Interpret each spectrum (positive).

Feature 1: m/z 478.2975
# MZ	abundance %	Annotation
75.0270	88	C3H7S+
81.0705	14	C6H9+
93.0705	13	C7H9+
95.0860	23	C7H11+
98.0603	16	C5H8NO+
105.0701	11	C8H9+
107.0858	20	C8H11+
109.1016	27	C8H13+
145.1010	11	C11H13+
147.1164	12	C11H15+
157.1010	14	C12H13+
159.1167	16	C12H15+
171.1167	11	C13H15+
183.1170	13	C14H15+
209.1319	10	C16H17+
267.1739	11	C19H23O+
285.1853	25	C19H25O2+
293.1899	23
303.1965	12	C19H27O3+
305.2274	17
311.2010	15	C21H27O2+
323.2362	57	C23H31O+
341.2494	14	C23H33O2+
351.2314	47	C24H31O2+
369.2441	15	C24H33O3+
430.2961	11	C26H40NO4+ loss of CH4S
449.2583	12	C25H39NO4S+•
478.2968	100	C27H44NO4S+ (precursor)
Interpretation: Ion C27H44NO4S+, likely [M+H]+ of C27H43NO4S; structure open. Class: Steroids and steroid derivatives. Estimated probability 0.83. tR 5.1 min.
Candidates for C27H43NO4S [M+H]+, with the chance of each: 0.20 CSCCNC(=O)CCC(C)C1CCC2C3C(=O)CC4CC(O)CCC4(C)C3CC(=O)C12C (in silico) | 0.80 other

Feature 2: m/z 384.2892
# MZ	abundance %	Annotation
54.9245	2
55.0550	4	C4H7+
81.0704	3	C6H9+
101.0600	2	C5H9O2+
132.0809	3	C9H10N+
146.0962	10	C10H12N+
147.1046	3	C10H13N+•
149.0960	3	C10H13O+
160.1117	3	C11H14N+
174.1277	8	C12H16N+
174.2236	2
232.1325	16
246.1484	11	C15H20NO2+
284.2377	7	C20H30N+
384.2897	100	C25H38NO2+ (precursor)
Interpretation: Composition C25H38NO2+; not identified further. Estimated probability 0.99. tR 5.4 min.

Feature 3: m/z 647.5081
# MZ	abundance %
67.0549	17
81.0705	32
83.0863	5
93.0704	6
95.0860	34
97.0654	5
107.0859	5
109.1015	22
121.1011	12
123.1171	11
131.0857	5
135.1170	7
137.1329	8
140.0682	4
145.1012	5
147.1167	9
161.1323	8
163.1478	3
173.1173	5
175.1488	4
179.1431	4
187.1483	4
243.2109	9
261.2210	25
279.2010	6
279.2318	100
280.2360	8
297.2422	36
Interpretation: Ranked ion formulas (unconfirmed): C36H71O9+ (score 0.84, explains 93%). If right, neutral C36H70O9, [M+H]+. Under C36H71O9+: fragment formulas: 297.2422 C18H33O3+, 279.2318 C18H31O2+, 261.2210 C18H29O+, 243.2109 C18H27+, 175.1488 C13H19+, 173.1173 C9H17O3+, 161.1323 C12H17+, 147.1167 C11H15+, 145.1012 C11H13+, 137.1329 C10H17+, 135.1170 C10H15+, 131.0857 C10H11+, 123.1171 C9H15+, 121.1011 C9H13+, 109.1015 C8H13+, 107.0859 C8H11+, 97.0654 C6H9O+, 95.0860 C7H11+, 93.0704 C7H9+, 83.0863 C6H11+, 81.0705 C6H9+, 67.0549 C5H7+. tR 5.7 min.

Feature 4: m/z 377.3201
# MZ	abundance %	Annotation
81.0705	19	C6H9+
95.0857	27	C7H11+
96.0449	8
107.0858	10	C8H11+
109.1014	20	C8H13+
119.0856	13	C9H11+
121.1013	16	C9H13+
123.1174	9	C9H15+
131.0856	10	C10H11+
135.1167	10	C10H15+
145.1011	33	C11H13+
147.1166	12	C11H15+
149.1323	12	C11H17+
159.1167	13	C12H15+
161.1326	9	C12H17+
163.1481	9	C12H19+
171.1164	18	C13H15+
173.1324	36	C13H17+
177.1631	11
185.1321	42	C14H17+
187.1479	28	C14H19+
199.1483	46	C15H19+
213.1648	26	C16H21+
227.1784	9
239.1795	12	C18H23+
253.1959	10	C19H25+
267.2105	10	C20H27+
377.3207	100	C28H41+ (precursor)
Interpretation: Ion formula probably C28H41+. Estimated probability 0.74. tR 5.8 min.

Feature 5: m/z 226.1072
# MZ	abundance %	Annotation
55.0551	20	C4H7+
69.0703	5	C5H9+
81.0703	6	C6H9+
83.0497	12	C5H7O+
90.9774	16
91.0548	12	C7H7+
101.0601	30	C5H9O2+
109.9557	5
126.0551	62	C6H8NO2+
126.0798	5
129.8458	5
226.1075	100	C11H16NO4+ (precursor)
Interpretation: Ion formula probably C11H16NO4+. Estimated probability 0.63. tR 6.1 min.
Candidates for C11H15NO4 [M+H]+, with the chance of each: 0.18 5-(3-hydroxy-2-methyl-4-oxo-1-pyridinyl)pentanoic acid, Cc1c(O)c(=O)ccn1CCCCC(=O)O | 0.82 other

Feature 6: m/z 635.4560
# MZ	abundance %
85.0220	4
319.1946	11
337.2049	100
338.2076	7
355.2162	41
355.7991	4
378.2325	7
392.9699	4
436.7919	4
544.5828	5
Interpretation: Ranked ion formulas (unconfirmed): C43H59N2O2+ (score 0.21, explains 63%). tR 6.5 min.

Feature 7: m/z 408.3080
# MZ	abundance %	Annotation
81.9271	3
95.0862	4	C7H11+
103.0284	3
109.1006	4	C8H13+
113.0007	8
123.0442	30	C7H7O2+
169.0262	12
197.0200	3
292.8322	4
299.3634	4
326.3050	6	C20H40NO2+ loss of C2H3NaO2
348.2896	5	C22H38NO2+ loss of H5NaO2
389.3055	14
408.3086	100	C22H43NNaO4+ (precursor)
Interpretation: Ion C22H43NNaO4+, likely [M+Na]+ of C22H43NO4; structure open. Another ion of the same compound would help confirm this. Estimated probability 0.87. tR 7.4 min.

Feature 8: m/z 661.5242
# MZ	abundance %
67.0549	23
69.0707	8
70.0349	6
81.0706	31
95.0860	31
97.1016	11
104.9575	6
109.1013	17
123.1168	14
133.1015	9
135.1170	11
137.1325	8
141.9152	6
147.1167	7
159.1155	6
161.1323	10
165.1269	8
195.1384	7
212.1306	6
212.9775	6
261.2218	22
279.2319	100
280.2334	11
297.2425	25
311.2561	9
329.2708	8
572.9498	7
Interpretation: Fragments with one fitting formula: 161.1323 C12H17+, 147.1167 C11H15+, 137.1325 C10H17+, 135.1170 C10H15+, 133.1015 C10H13+, 123.1168 C9H15+, 109.1013 C8H13+, 97.1016 C7H13+, 95.0860 C7H11+, 81.0706 C6H9+, 69.0707 C5H9+, 67.0549 C5H7+. tR 6.4 min.

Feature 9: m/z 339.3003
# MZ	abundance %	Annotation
69.0708	10	C5H9+
75.0955	6
81.0706	7	C6H9+
93.0704	7	C7H9+
95.0860	8	C7H11+
127.0994	9
135.1158	7
143.1180	100	C7H15N2O+
149.0961	17	C10H13O+
170.1076	6
197.1899	9	C13H25O+
253.2267	9
339.3004	85	C20H39N2O2+ (precursor)
Interpretation: Ion formula probably C20H39N2O2+. Estimated probability 0.51. tR 6.3 min.

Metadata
Species: Rattus norvegicus
Instrument: Q Exactive
Time: time point 1
Strain: Sprague Dawley
Latitude and longitude as deposited: 42.06 N, 87.67 W
Material: feces
Treatment: control diet
Extract: methanol-water methanol-water (1:1)
Method: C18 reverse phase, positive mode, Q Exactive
Dataset: ONR Primary - Stool and Plasma
